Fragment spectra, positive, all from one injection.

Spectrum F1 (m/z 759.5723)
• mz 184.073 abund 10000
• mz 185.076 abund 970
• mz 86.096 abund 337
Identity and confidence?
Likely the lipid PC 34:2 (C42H80NO8P, [M+H]+). The selected precursor is its M+1 isotope peak. (p = 0.88) The spectrum may be mixed. RT = 1113 s Energy setting: 27.5.

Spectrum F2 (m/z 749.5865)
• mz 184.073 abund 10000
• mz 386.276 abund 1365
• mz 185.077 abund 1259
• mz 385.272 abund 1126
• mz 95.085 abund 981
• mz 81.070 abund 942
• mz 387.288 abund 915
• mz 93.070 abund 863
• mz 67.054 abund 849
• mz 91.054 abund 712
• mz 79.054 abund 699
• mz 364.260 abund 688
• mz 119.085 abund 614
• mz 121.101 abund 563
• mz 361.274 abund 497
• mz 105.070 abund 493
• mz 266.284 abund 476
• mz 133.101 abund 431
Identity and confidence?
By mass alone: 121.101 C9H13+, 119.085 C9H11+, 95.085 C7H11+, 93.070 C7H9+, 91.054 C7H7+, 81.070 C6H9+, 79.054 C6H7+, 67.054 C5H7+. The spectrum may be mixed. RT = 1117 s Energy setting: 27.5.

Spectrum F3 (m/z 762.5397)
• mz 184.073 abund 10000
• mz 185.077 abund 2247
• mz 385.273 abund 865 <C25H37O3+>
• mz 186.077 abund 670
• mz 86.096 abund 396
Identity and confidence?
Tentative composition C44H77NO7P+. Likely class: Glycerophospholipids. (p = 0.78) The spectrum may be mixed. RT = 1119 s Energy setting: 27.5.

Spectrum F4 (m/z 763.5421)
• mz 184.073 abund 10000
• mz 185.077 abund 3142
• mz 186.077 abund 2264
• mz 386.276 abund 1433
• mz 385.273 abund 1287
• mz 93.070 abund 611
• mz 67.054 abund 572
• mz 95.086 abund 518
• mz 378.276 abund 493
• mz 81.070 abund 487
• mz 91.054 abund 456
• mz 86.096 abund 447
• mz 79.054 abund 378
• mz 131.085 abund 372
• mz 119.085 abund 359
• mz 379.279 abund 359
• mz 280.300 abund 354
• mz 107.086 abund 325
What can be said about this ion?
Tentative composition C44H77NO7P+. The selected precursor is its M+1 isotope peak. (p = 0.71). RT = 1119 s Energy setting: 27.5.

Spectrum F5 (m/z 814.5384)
• mz 184.073 abund 10000
• mz 185.076 abund 2117
• mz 186.077 abund 819
• mz 673.515 abund 453 <C43H70NaO4+ (C2H8NO4P lost)>
• mz 86.096 abund 447 <C5H12N+>
• mz 164.008 abund 382
Identity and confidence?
Tentative composition C45H78NNaO8P+. (p = 0.78) The spectrum may be mixed. RT = 1119 s Energy setting: 27.5.

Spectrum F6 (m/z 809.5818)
• mz 184.073 abund 10000
• mz 146.981 abund 1010
• mz 86.096 abund 694 <C5H12N+>
• mz 626.519 abund 435
Which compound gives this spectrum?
Tentative composition C45H82N2O8P+. Another ion of the same compound would help confirm this. (p = 0.86). RT = 1120 s Energy setting: 27.5.

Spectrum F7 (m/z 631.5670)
• mz 95.085 abund 10000 <C7H11+>
• mz 81.070 abund 8799 <C6H9+>
• mz 109.101 abund 7412 <C8H13+>
• mz 631.562 abund 6353 <C41H75O4+ precursor>
• mz 71.086 abund 5894 <C5H11+>
• mz 57.070 abund 5488 <C4H9+>
• mz 67.054 abund 4917 <C5H7+>
• mz 85.101 abund 4517 <C6H13+>
• mz 69.070 abund 4253 <C5H9+>
• mz 97.101 abund 3584 <C7H13+>
• mz 83.085 abund 3330 <C6H11+>
• mz 121.101 abund 3071 <C9H13+>
• mz 123.117 abund 2368 <C9H15+>
• mz 337.272 abund 1415 <C21H37O3+>
• mz 135.116 abund 1302 <C10H15+>
• mz 137.132 abund 1283 <C10H17+>
• mz 93.070 abund 1249 <C7H9+>
• mz 107.085 abund 1118 <C8H11+>
Best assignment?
Likely formula C41H76O5 ([M+H-H2O]+, ion C41H75O4+). A better scan would help confirm this. (p = 0.87). RT = 1121 s Energy setting: 27.5.

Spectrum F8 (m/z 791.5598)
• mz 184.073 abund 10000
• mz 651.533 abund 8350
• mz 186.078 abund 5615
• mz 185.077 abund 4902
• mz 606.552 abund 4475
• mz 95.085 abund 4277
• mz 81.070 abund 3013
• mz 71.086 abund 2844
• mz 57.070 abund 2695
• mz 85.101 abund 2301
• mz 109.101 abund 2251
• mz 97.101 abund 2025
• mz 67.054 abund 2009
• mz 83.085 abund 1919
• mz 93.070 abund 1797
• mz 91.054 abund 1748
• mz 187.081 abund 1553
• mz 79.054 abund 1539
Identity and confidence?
Likely the lipid PC 34:2;O2 (C42H80NO10P, [M+H]+). The selected precursor is its M+1 isotope peak. (p = 0.85). RT = 1122 s Energy setting: 27.5.

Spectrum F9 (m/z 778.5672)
• mz 97.101 abund 10000 <C7H13+>
• mz 83.085 abund 9331 <C6H11+>
• mz 69.070 abund 8008 <C5H9+>
• mz 57.070 abund 5215 <C4H9+>
• mz 95.085 abund 4868 <C7H11+>
• mz 606.552 abund 4844
• mz 111.117 abund 4653 <C8H15+>
• mz 71.086 abund 4556 <C5H11+>
• mz 81.070 abund 4045 <C6H9+>
• mz 109.101 abund 3154 <C8H13+>
• mz 85.101 abund 3044 <C6H13+>
• mz 637.556 abund 2769
• mz 55.055 abund 2659 <C4H7+>
• mz 67.054 abund 2527 <C5H7+>
• mz 184.073 abund 1693
• mz 123.117 abund 1346 <C9H15+>
• mz 121.101 abund 1311 <C9H13+>
• mz 125.132 abund 1205 <C9H17+>
What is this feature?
Tentative composition C43H82NNaO7P+. RT = 1123 s Energy setting: 27.5.

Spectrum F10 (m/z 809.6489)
• mz 184.073 abund 10000
• mz 146.981 abund 768
• mz 86.096 abund 590 <C5H12N+>
Best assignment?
Likely formula C47H89N2O6P ([M+H]+, ion C47H90N2O6P+). A better scan would help confirm this. (p = 0.75) The spectrum may be mixed. RT = 1125 s Energy setting: 27.5.

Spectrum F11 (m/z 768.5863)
• mz 184.073 abund 10000
• mz 627.533 abund 5151 <C41H71O4+ (C3H12NO3P lost)>
• mz 341.304 abund 4404 <C21H41O3+>
• mz 95.085 abund 2010 <C7H11+>
• mz 81.070 abund 1720 <C6H9+>
• mz 71.086 abund 1439 <C5H11+>
• mz 579.533 abund 1410 <C37H71O4+ (C7H12NO3P lost)>
• mz 57.070 abund 1351 <C4H9+>
• mz 109.101 abund 1126 <C8H13+>
• mz 85.101 abund 1061 <C6H13+>
• mz 83.085 abund 1044 <C6H11+>
• mz 119.085 abund 990 <C9H11+>
• mz 67.054 abund 986 <C5H7+>
• mz 91.054 abund 918 <C7H7+>
• mz 97.101 abund 886 <C7H13+>
• mz 203.179 abund 827 <C15H23+>
• mz 105.070 abund 769 <C8H9+>
• mz 133.101 abund 768 <C10H13+>
Annotation?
Tentative composition C44H83NO7P+. Likely class: Glycerophospholipids. A better scan would help confirm this. (p = 0.78) The spectrum may be mixed. RT = 1126 s Energy setting: 27.5.

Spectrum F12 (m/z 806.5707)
• mz 184.073 abund 10000
• mz 58.065 abund 2268 <C3H8N+>
• mz 651.533 abund 1469
• mz 86.096 abund 1093 <C5H12N+>
• mz 95.085 abund 848 <C7H11+>
• mz 665.550 abund 815 <C44H73O4+ (C2H8NO4P lost)>
• mz 81.070 abund 801 <C6H9+>
• mz 57.070 abund 549 <C4H9+>
• mz 502.328 abund 502 <C26H49NO6P+>
• mz 97.101 abund 496 <C7H13+>
• mz 67.054 abund 477 <C5H7+>
• mz 91.054 abund 454 <C7H7+>
• mz 109.101 abund 438 <C8H13+>
• mz 506.358 abund 418 <C26H53NO6P+>
• mz 71.085 abund 371
• mz 119.085 abund 363
• mz 93.070 abund 362
• mz 79.054 abund 342
Which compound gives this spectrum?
Tentative composition C46H81NO8P+. Likely class: Glycerophospholipids. A better scan would help confirm this. (p = 0.90). RT = 1127 s Energy setting: 27.5.

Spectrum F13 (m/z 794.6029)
• mz 184.073 abund 10000
• mz 653.542 abund 1901
• mz 95.085 abund 649 <C7H11+>
• mz 71.086 abund 532 <C5H11+>
• mz 81.070 abund 494 <C6H9+>
• mz 605.549 abund 474 <C39H73O4+ (C7H12NO3P lost)>
• mz 67.054 abund 460 <C5H7+>
• mz 57.070 abund 449 <C4H9+>
• mz 86.096 abund 442 <C5H12N+>
• mz 109.101 abund 374
• mz 93.070 abund 371
• mz 91.054 abund 333
• mz 652.536 abund 331
• mz 85.101 abund 308
• mz 119.085 abund 303
• mz 97.101 abund 301
What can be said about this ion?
Likely the lipid PC O-38:5 (C46H84NO7P, [M+H]+). A better scan would help confirm this. (p = 0.78) The spectrum may be mixed. RT = 1128 s Energy setting: 27.5.

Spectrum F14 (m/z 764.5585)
• mz 184.073 abund 10000
• mz 71.086 abund 4182 <C5H11+>
• mz 57.070 abund 3313 <C4H9+>
• mz 85.101 abund 3311 <C6H13+>
• mz 185.076 abund 2120
• mz 186.077 abund 1700
• mz 57.034 abund 1615 <C3H5O+>
• mz 387.288 abund 1497 <C25H39O3+>
• mz 579.534 abund 1053 <C37H71O4+ (C7H8NO3P lost)>
• mz 95.085 abund 889 <C7H11+>
• mz 623.538 abund 831 <C42H71O3+ (C2H8NO4P lost)>
• mz 99.117 abund 804 <C7H15+>
• mz 81.070 abund 803 <C6H9+>
• mz 67.054 abund 605 <C5H7+>
• mz 93.070 abund 547 <C7H9+>
• mz 119.085 abund 458 <C9H11+>
• mz 91.054 abund 450 <C7H7+>
• mz 109.101 abund 446 <C8H13+>
Which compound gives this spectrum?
The ion is C44H79NO7P+. Likely class: Glycerophospholipids. A better scan would help confirm this. (p = 0.90). RT = 1129 s Energy setting: 27.5.

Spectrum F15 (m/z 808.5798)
• mz 146.981 abund 10000 <C2H5NaO4P+>
• mz 184.073 abund 5396
• mz 625.515 abund 5083
• mz 86.096 abund 3672 <C5H12N+>
• mz 603.534 abund 2119 <C39H71O4+>
• mz 749.508 abund 842 <C41H75NaO8P+ (C3H9N lost)>
• mz 95.085 abund 462 <C7H11+>
• mz 465.235 abund 412 <C23H39NaO6P+>
• mz 81.070 abund 312
Which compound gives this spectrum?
Likely formula C44H84NO8P ([M+Na]+, ion C44H84NNaO8P+). (p = 0.71). RT = 1130 s Energy setting: 27.5.

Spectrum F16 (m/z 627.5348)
• mz 341.304 abund 10000 <C21H41O3+>
• mz 95.085 abund 7334 <C7H11+>
• mz 71.086 abund 6509 <C5H11+>
• mz 57.070 abund 5889 <C4H9+>
• mz 81.070 abund 5190 <C6H9+>
• mz 85.101 abund 5005 <C6H13+>
• mz 119.085 abund 3865 <C9H11+>
• mz 91.054 abund 3816 <C7H7+>
• mz 67.054 abund 3650 <C5H7+>
• mz 109.101 abund 3606 <C8H13+>
• mz 105.070 abund 3188 <C8H9+>
• mz 83.085 abund 2812 <C6H11+>
• mz 133.101 abund 2781 <C10H13+>
• mz 93.070 abund 2732 <C7H9+>
• mz 97.101 abund 2722 <C7H13+>
• mz 69.070 abund 2238 <C5H9+>
• mz 79.054 abund 2130 <C6H7+>
• mz 123.116 abund 2020 <C9H15+>
Which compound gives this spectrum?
Tentative composition C41H71O4+. (p = 0.51). RT = 1131 s Energy setting: 27.5.

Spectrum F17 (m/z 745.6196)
• mz 184.073 abund 10000
• mz 604.537 abund 5259
• mz 95.085 abund 1038 <C7H11+>
• mz 81.070 abund 781 <C6H9+>
• mz 83.085 abund 776 <C6H11+>
• mz 265.252 abund 683 <C18H33O+>
• mz 97.101 abund 672 <C7H13+>
• mz 109.101 abund 660 <C8H13+>
• mz 69.070 abund 657 <C5H9+>
• mz 135.116 abund 546 <C10H15+>
• mz 121.101 abund 502 <C9H13+>
• mz 603.535 abund 459
• mz 67.054 abund 454 <C5H7+>
• mz 266.255 abund 441
• mz 111.116 abund 345
• mz 86.096 abund 309
• mz 149.132 abund 305
Which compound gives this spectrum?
Likely the lipid SM 37:1;O2 (C42H85N2O6P, [M+H]+). (p = 0.73) The spectrum may be mixed. RT = 1131 s Energy setting: 27.5.

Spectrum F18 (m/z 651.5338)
• mz 71.086 abund 10000 <C5H11+>
• mz 57.070 abund 9824 <C4H9+>
• mz 95.085 abund 9673 <C7H11+>
• mz 81.070 abund 7593 <C6H9+>
• mz 91.054 abund 6196 <C7H7+>
• mz 93.070 abund 6104 <C7H9+>
• mz 109.101 abund 5415 <C8H13+>
• mz 85.101 abund 5156 <C6H13+>
• mz 119.085 abund 4868 <C9H11+>
• mz 67.054 abund 4768 <C5H7+>
• mz 117.070 abund 4158 <C9H9+>
• mz 131.085 abund 4011 <C10H11+>
• mz 651.528 abund 3928 <C43H71O4+ precursor>
• mz 79.054 abund 3704 <C6H7+>
• mz 105.070 abund 3550 <C8H9+>
• mz 83.085 abund 3281 <C6H11+>
• mz 97.101 abund 3101 <C7H13+>
• mz 133.101 abund 2920 <C10H13+>
Best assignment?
Tentative composition C43H71O4+. RT = 1132 s Energy setting: 27.5.

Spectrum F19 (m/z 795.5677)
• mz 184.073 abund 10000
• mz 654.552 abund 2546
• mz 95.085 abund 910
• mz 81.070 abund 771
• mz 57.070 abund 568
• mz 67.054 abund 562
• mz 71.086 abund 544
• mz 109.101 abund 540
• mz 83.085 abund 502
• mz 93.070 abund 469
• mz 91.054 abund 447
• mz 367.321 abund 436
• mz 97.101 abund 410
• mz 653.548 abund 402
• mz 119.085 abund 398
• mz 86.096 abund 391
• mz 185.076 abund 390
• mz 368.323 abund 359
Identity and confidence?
Tentative composition C45H81NO8P+. The selected precursor is its M+1 isotope peak. (p = 0.57). RT = 1133 s Energy setting: 27.5.

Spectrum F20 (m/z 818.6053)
• mz 184.073 abund 10000
• mz 86.096 abund 409 <C5H12N+>
Best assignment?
Likely formula C48H84NO7P ([M+H]+, ion C48H85NO7P+). Likely class: Glycerophospholipids. (p = 0.89). RT = 1133 s Energy setting: 27.5.

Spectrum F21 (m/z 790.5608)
• mz 184.073 abund 10000
• mz 185.077 abund 3604
• mz 186.077 abund 3152
• mz 649.516 abund 2937 <C36H74O7P+ (C6H7NO3 lost)>
• mz 164.008 abund 2666
• mz 605.549 abund 2217 <C39H73O4+ (C3H8NO6P lost)>
• mz 120.966 abund 1658
• mz 187.081 abund 646
• mz 341.305 abund 638 <C21H41O3+>
• mz 95.085 abund 571 <C7H11+>
• mz 86.096 abund 481 <C5H12N+>
• mz 627.533 abund 439 <C41H71O4+ (CH10NO6P lost)>
• mz 81.070 abund 432 <C6H9+>
• mz 71.086 abund 376
• mz 109.101 abund 374
• mz 83.085 abund 362
• mz 57.070 abund 347
• mz 265.252 abund 307
Which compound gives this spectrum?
Likely formula C42H80NO10P ([M+H]+, ion C42H81NO10P+). A better scan would help confirm this. (p = 0.78) The spectrum may be mixed. RT = 1133 s Energy setting: 27.5.

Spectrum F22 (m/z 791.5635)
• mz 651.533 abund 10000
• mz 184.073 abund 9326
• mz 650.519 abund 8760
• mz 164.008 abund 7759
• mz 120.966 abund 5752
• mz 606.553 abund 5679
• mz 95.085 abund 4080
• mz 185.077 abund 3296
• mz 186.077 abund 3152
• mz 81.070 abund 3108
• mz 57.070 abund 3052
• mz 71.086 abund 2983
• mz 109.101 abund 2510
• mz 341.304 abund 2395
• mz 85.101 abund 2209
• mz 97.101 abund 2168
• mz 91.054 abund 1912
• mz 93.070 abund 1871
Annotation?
A weak lead: PC 34:2;O2, C42H80NO10P, [M+H]+. The selected precursor is its M+1 isotope peak. (p = 0.53) The spectrum may be mixed. RT = 1134 s Energy setting: 27.5.

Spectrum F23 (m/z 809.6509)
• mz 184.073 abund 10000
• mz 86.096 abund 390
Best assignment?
Likely formula C47H89N2O6P ([M+H]+, ion C47H90N2O6P+). (p = 0.83). RT = 1137 s Energy setting: 27.5.

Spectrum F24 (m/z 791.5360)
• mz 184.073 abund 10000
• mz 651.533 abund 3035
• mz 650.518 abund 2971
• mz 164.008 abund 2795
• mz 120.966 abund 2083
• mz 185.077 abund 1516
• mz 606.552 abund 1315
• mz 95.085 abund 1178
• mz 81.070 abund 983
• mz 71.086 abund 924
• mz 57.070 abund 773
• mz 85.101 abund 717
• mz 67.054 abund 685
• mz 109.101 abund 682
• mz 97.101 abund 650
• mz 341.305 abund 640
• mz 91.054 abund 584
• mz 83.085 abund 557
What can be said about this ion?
Tentative composition C43H78NNaO8P+. The selected precursor is its M+1 isotope peak. (p = 0.73). RT = 1143 s Energy setting: 27.5.

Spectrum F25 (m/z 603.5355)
• mz 95.085 abund 10000 <C7H11+>
• mz 81.070 abund 9287 <C6H9+>
• mz 603.533 abund 7261 <C39H71O4+ precursor>
• mz 109.101 abund 5757 <C8H13+>
• mz 57.070 abund 5503 <C4H9+>
• mz 71.086 abund 5356 <C5H11+>
• mz 67.054 abund 5278 <C5H7+>
• mz 83.085 abund 3909 <C6H11+>
• mz 85.101 abund 3772 <C6H13+>
• mz 69.070 abund 3640 <C5H9+>
• mz 123.117 abund 3625 <C9H15+>
• mz 97.101 abund 3530 <C7H13+>
• mz 121.101 abund 2100 <C9H13+>
• mz 135.116 abund 1545 <C10H15+>
• mz 111.117 abund 1523 <C8H15+>
• mz 137.132 abund 1512 <C10H17+>
• mz 107.085 abund 1395 <C8H11+>
• mz 93.070 abund 1378 <C7H9+>
What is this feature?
Likely formula C39H72O5 ([M+H-H2O]+, ion C39H71O4+). Likely class: Glycerolipids. (p = 0.86). RT = 1145 s Energy setting: 27.5.

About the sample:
Mass spectrometer: Thermo Q Exactive Orbitrap
Run type: pooled QC
Method: positive mode
Sample metadata: sample source: Heart; chromatography: Reversed phase; Imtakt Cadenza CD-C18 (150 x 2.1mm, 3um); treatment: High Fat Diet; genotype: CHCHD10 S55L Het
Project: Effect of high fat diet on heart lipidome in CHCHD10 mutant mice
